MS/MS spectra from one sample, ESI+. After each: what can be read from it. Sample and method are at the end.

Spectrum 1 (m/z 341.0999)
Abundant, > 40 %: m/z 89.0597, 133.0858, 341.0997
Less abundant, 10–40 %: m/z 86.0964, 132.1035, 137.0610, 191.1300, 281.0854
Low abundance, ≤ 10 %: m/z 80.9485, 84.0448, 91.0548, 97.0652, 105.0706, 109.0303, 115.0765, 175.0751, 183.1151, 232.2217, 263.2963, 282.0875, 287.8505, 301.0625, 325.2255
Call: By mass alone: 89.0597 C4H9O2+, 86.0964 C5H12N+. Retention 142 s.

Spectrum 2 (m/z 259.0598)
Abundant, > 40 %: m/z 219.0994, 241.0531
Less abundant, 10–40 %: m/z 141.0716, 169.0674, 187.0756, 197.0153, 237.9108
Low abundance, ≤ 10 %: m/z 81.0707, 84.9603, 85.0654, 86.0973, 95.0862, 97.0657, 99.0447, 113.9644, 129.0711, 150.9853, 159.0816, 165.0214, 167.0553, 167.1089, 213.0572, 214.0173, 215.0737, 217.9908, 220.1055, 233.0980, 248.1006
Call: Ion C14H11O5+, likely [M+H]+ of C14H10O5; structure open. Much of the strong signal is not assigned to this ion. Retention 151 s.

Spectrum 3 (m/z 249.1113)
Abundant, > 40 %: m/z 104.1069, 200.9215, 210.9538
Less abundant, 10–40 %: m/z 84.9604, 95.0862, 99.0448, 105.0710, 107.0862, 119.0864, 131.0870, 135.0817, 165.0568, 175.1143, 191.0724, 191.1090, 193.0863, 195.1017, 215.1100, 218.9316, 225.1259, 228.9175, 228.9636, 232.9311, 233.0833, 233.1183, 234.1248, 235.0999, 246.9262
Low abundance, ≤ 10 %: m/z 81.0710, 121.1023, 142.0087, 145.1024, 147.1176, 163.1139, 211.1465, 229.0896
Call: By mass alone: 147.1176 C11H15+, 121.1023 C9H13+, 119.0864 C9H11+, 107.0862 C8H11+, 104.1069 C5H14NO+, 99.0448 C5H7O2+, 95.0862 C7H11+, 81.0710 C6H9+. Retention 127 s.

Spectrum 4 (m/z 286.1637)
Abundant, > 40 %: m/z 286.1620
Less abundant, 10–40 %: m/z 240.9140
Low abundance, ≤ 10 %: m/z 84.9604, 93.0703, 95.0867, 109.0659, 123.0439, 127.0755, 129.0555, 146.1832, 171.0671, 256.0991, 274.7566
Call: By mass alone: 93.0703 C7H9+. Retention 137 s.

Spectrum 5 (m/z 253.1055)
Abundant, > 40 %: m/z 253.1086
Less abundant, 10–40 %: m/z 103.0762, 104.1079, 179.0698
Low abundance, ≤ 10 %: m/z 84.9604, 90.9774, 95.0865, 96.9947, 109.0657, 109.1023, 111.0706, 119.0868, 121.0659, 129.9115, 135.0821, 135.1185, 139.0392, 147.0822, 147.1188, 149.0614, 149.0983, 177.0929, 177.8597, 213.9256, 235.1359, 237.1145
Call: By mass alone: 109.0657 C7H9O+, 104.1079 C5H14NO+, 103.0762 C5H11O2+, 95.0865 C7H11+. Retention 125 s.

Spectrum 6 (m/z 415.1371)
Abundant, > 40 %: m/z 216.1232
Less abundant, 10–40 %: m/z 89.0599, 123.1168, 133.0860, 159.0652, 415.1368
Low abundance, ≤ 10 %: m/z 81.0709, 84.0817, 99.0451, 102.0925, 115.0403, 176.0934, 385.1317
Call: By mass alone: 123.1168 C9H15+, 102.0925 C5H12NO+, 99.0451 C5H7O2+, 89.0599 C4H9O2+, 84.0817 C5H10N+, 81.0709 C6H9+. Retention 127 s.

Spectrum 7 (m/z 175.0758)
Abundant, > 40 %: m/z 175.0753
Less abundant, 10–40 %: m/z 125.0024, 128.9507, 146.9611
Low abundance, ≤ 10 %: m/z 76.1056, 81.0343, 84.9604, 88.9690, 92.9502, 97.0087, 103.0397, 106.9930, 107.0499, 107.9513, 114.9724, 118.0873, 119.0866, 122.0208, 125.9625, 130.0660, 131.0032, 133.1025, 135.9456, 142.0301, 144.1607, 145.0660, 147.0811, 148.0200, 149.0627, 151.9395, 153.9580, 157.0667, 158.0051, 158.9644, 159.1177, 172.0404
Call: Tentative composition C11H11O2+. This ion alone may not settle the call. Retention 152 s.

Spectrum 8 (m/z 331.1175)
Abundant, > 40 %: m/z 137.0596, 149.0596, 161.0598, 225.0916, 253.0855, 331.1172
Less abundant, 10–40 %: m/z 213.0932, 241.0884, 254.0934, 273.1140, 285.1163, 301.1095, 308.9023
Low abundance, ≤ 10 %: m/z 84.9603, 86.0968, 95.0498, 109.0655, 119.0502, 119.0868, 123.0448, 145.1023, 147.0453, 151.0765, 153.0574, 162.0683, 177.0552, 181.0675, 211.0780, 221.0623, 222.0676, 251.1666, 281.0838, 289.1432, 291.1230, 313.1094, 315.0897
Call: [M+H]+ of C18H18O6; a weak lead is Ficusal, COc1cc(C2Oc3c(OC)cc(C=O)cc3C2CO)ccc1O or something close to it. Retention 144 s.
Fragment ions: 95.0498 = C6H7O+; 109.0655 = C7H9O+; 119.0502 = C8H7O+; 123.0448 = C7H7O2+; 137.0596 = C8H9O2+; 149.0596 = C9H9O2+; 161.0598 = C10H9O2+; 177.0552 = C10H9O3+; 225.0916 = C15H13O2+; 253.0855 = C16H13O3+ (loss of C2H6O3); 254.0934 = C16H14O3+•; 273.1140 = C16H17O4+ (loss of C2H2O2); 331.1172 = precursor
Candidates for C18H18O6 [M+H]+, with the chance of each: 0.34 Ficusal, COc1cc(C2Oc3c(OC)cc(C=O)cc3C2CO)ccc1O; 0.10 COc1cc(O)cc(C2Oc3c(OC)cc(C=O)cc3C2CO)c1; 0.56 other

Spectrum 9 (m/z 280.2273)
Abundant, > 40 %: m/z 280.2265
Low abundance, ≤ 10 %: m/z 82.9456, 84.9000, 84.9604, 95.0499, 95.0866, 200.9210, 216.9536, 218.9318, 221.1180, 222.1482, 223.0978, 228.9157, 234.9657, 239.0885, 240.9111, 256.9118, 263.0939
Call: Tentative composition C17H30NO2+. Retention 115 s.

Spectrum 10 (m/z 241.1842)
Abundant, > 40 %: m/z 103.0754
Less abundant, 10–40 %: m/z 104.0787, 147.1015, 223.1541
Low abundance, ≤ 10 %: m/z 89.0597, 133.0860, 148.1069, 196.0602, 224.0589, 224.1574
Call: Tetraglyme, COCCOCCOCCOCCOC; C10H22O5, [M+NH4]+. No standard was run. Class: Organooxygen compounds. The selected precursor is its M+1 isotope peak. Retention 120 s.

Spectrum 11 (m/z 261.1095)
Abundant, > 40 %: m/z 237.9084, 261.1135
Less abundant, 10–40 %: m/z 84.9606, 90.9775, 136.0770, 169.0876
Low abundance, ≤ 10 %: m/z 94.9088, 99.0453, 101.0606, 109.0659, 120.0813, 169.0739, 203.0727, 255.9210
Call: By mass alone: 101.0606 C5H9O2+. Retention 117 s.

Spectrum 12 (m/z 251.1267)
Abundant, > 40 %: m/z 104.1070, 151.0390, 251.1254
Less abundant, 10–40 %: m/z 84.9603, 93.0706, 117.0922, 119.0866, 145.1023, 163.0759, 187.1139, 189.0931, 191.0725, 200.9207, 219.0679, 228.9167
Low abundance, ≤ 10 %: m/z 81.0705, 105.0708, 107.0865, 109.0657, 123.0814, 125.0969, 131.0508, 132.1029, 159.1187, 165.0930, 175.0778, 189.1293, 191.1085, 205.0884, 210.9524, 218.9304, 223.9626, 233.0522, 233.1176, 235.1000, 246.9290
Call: By mass alone: 132.1029 C6H14NO2+, 125.0969 C8H13O+, 123.0814 C8H11O+, 109.0657 C7H9O+, 107.0865 C8H11+, 104.1070 C5H14NO+, 93.0706 C7H9+, 81.0705 C6H9+. Retention 137 s.

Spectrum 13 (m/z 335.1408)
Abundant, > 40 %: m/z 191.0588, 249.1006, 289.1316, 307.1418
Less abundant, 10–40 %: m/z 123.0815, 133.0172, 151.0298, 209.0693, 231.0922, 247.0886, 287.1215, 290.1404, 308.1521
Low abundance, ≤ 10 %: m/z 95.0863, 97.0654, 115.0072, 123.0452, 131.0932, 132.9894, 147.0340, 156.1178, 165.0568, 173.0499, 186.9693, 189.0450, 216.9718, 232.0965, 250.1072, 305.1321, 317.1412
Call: Likely calcium adduct ion: CaC17H24N2ONa+. Retention 144 s.

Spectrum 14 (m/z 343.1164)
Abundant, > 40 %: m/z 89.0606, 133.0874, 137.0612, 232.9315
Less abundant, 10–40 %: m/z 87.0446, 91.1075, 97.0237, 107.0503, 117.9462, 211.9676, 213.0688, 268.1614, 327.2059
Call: By mass alone: 89.0606 C4H9O2+, 87.0446 C4H7O2+. Retention 120 s.

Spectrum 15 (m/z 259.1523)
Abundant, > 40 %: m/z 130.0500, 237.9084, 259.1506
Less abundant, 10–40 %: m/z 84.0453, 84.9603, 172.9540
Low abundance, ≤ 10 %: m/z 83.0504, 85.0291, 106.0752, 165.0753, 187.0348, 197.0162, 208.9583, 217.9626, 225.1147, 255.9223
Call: By mass alone: 84.0453 C4H6NO+. Retention 129 s.

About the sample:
Species: Zea mays with Bacillus subtilis
Acquired on: Q-Exactive
Preparation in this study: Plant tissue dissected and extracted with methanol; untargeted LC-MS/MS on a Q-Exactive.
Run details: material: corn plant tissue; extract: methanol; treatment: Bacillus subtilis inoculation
Data set: Corn-Bacillus Interaction V
MassIVE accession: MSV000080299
